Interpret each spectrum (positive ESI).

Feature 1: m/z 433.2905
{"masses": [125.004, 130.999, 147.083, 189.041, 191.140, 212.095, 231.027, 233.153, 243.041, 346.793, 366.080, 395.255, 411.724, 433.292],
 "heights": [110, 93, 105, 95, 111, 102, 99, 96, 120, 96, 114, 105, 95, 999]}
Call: Tentative composition C24H42NaO5+. This ion alone may not settle the call. Eluted at 438 s.

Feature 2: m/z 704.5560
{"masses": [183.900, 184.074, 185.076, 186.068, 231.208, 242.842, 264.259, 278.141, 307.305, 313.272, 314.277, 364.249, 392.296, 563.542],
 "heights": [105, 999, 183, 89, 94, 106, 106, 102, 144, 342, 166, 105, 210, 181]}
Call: Tentative composition C39H79NO7P+. Likely class: Glycerophospholipids. Estimated probability 0.75. Eluted at 680 s.
Assigned peaks: 231.208 = C17H27+ | 313.272 = C19H37O3+ | 364.249 = C21H34NO4+ | 563.542 = C37H71O3+

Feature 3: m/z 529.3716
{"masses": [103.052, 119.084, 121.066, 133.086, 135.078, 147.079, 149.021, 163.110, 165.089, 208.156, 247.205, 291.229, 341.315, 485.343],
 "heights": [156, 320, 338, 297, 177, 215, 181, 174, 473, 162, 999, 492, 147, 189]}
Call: Tentative composition C29H53O8+. Estimated probability 0.66. Eluted at 409 s.
Assigned peaks: 119.084 = C9H11+ | 121.066 = C8H9O+ | 147.079 = C10H11O+ | 165.089 = C10H13O2+ | 247.205 = C17H27O+ | 291.229 = C19H31O2+ | 485.343 = C27H49O7+
Ranked candidates for C29H52O8 [M+H]+: 7% CCCCCCCCCc1ccc(OCCOCCOCCOCCOCCOCCOCCO)cc1 | 4% CCCCCCCCCc1ccccc1OCCOCCOCCOCCOCCOCCOCCO | 3% CCC(C)CCC(CC)c1ccc(OCCOCCOCCOCCOCCOCCOCCO)cc1 | 3% CCCCCCCCCc1ccc(C(O)COCCOCCOCCOCCOCCOCCO)cc1 | 3% CC(C)CCCCCCc1ccccc1OCCOCCOCCOCCOCCOCCOCCO | 80% not listed

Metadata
Source: Homo sapiens
Mass spectrometer: maXis
Method: organic extract, maXis
Material: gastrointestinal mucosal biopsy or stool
Dataset: Human dataset
